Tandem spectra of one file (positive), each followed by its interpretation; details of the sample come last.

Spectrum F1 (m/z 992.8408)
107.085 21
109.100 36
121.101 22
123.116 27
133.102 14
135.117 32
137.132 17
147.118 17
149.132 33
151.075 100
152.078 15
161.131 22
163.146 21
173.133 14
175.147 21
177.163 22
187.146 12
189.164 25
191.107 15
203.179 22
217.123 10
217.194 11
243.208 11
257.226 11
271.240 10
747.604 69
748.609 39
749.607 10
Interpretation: Fragments with one fitting formula: 173.133 C13H17+, 149.132 C11H17+, 137.132 C10H17+, 135.117 C10H15+, 109.100 C8H13+, 107.085 C8H11+. Observed at 9.3 min. CE 20.

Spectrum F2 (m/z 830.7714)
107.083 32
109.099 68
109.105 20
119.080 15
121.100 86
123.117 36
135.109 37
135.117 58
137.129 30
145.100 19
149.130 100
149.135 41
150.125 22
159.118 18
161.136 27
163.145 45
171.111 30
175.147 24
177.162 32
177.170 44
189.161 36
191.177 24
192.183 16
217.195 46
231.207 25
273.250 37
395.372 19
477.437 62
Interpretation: Ion formula probably C57H100NO2+. A better scan would help confirm this. Much of the strong signal is not assigned to this ion. Observed at 9.3 min. CE 20.

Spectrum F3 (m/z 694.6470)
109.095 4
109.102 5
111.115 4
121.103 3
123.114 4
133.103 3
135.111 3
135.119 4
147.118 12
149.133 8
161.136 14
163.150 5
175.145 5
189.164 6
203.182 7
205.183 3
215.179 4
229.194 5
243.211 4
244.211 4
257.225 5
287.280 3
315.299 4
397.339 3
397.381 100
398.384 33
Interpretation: [M+NH4]+ of C47H80O2; a weak lead is SE 29:1/18:2, CCCCCC=CCC=CCCCCCCCC(=O)OC1CCC2(C)C(=CCC3C2CCC2(C)C(C(C)CCC(CC)C(C)C)CCC32)C1 or something close to it. Class: Steroids and steroid derivatives. Observed at 9.3 min. CE 20.
Ranked candidates for C47H80O2 [M+NH4]+: SE 29:1/18:2, CCCCCC=CCC=CCCCCCCCC(=O)OC1CCC2(C)C(=CCC3C2CCC2(C)C(C(C)CCC(CC)C(C)C)CCC32)C1 (0.50); other (0.50)
Peak formulas, by exact mass: 397.381 C29H49+; 257.225 C19H29+; 243.211 C18H27+; 229.194 C17H25+; 189.164 C14H21+; 149.133 C11H17+; 147.118 C11H15+; 109.102 C8H13+

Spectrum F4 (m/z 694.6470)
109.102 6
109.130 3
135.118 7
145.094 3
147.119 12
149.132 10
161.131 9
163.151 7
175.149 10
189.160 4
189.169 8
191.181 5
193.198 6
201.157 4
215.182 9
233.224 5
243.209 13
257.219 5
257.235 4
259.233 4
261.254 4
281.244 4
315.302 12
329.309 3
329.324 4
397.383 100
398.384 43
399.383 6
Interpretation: C47H84NO2+; most likely C47H80O2 as [M+NH4]+. No structure assigned. Class: Steroids and steroid derivatives. Observed at 9.3 min. CE 20.
Ranked candidates for C47H80O2 [M+NH4]+: SE 29:1/18:2, CCCCCC=CCC=CCCCCCCCC(=O)OC1CCC2(C)C(=CCC3C2CCC2(C)C(C(C)CCC(CC)C(C)C)CCC32)C1 (0.28); CCCCCCC=CC=CCCCCCCCC(=O)OC1CCC2(C)C(=CCC3C2CCC2(C)C(C(C)CCC(CC)C(C)C)CCC32)C1 (0.10); CC=C(CCC(C)C1CCC2C3CC=C4CC(OC(=O)CCCCCCCC=CCCCCCCCC)CCC4(C)C3CCC12C)C(C)C (0.06); CCCCCCCCCC=CCCCCCCCC(=O)OC1CCC2(C)C(=CCC3C2CCC2(C)C(C(C)C=CC(C)C(C)C)CCC32)C1 (0.05); other (0.51)
Peak formulas, by exact mass: 397.383 C29H49+; 243.209 C18H27+; 175.149 C13H19+; 149.132 C11H17+; 135.118 C10H15+; 109.102 C8H13+

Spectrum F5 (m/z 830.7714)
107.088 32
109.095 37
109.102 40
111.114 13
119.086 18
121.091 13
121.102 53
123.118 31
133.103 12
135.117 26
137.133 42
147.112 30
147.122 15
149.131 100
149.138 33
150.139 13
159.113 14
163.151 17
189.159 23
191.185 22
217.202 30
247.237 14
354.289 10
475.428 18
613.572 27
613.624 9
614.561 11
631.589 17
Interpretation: Ion formula probably C57H100NO2+. Observed at 9.3 min. CE 20.

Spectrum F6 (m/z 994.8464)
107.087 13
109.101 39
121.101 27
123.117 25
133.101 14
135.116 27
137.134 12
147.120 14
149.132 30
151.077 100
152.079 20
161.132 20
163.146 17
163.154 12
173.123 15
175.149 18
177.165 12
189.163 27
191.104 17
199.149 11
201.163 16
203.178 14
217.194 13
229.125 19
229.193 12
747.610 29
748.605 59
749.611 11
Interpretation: Fragments with one fitting formula: 163.154 C6H19N4O+, 161.132 C12H17+, 135.116 C10H15+, 133.101 C10H13+, 123.117 C9H15+, 109.101 C8H13+. Observed at 9.3 min. CE 20.

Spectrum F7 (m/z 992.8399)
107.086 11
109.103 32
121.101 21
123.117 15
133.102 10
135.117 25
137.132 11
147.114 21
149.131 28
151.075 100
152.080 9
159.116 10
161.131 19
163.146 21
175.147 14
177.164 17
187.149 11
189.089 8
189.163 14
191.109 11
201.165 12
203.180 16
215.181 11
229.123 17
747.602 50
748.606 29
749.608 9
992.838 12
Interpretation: Fragments with one fitting formula: 159.116 C12H15+, 135.117 C10H15+, 133.102 C10H13+, 123.117 C9H15+, 107.086 C8H11+. Observed at 9.3 min. CE 20.

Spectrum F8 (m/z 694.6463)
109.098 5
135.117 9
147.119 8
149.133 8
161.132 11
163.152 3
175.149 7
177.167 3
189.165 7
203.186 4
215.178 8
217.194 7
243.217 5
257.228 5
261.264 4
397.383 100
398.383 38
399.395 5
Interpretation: [M+NH4]+ of C47H80O2; a weak lead is SE 29:1/18:2, CCCCCC=CCC=CCCCCCCCC(=O)OC1CCC2(C)C(=CCC3C2CCC2(C)C(C(C)CCC(CC)C(C)C)CCC32)C1 or something close to it. Class: Steroids and steroid derivatives. A better scan would help confirm this. Observed at 9.3 min. CE 20.
Ranked candidates for C47H80O2 [M+NH4]+: SE 29:1/18:2, CCCCCC=CCC=CCCCCCCCC(=O)OC1CCC2(C)C(=CCC3C2CCC2(C)C(C(C)CCC(CC)C(C)C)CCC32)C1 (0.51); other (0.49)
Peak formulas, by exact mass: 399.395 C29H51+; 397.383 C29H49+; 217.194 C16H25+; 215.178 C16H23+; 161.132 C12H17+; 149.133 C11H17+; 135.117 C10H15+

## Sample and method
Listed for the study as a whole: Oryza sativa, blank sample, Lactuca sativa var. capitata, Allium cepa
Mass spectrometer: Waters Xevo G2 Q-Tof
This injection: tissue: leaf, stem; organism: Glehnia littoralis
Dataset: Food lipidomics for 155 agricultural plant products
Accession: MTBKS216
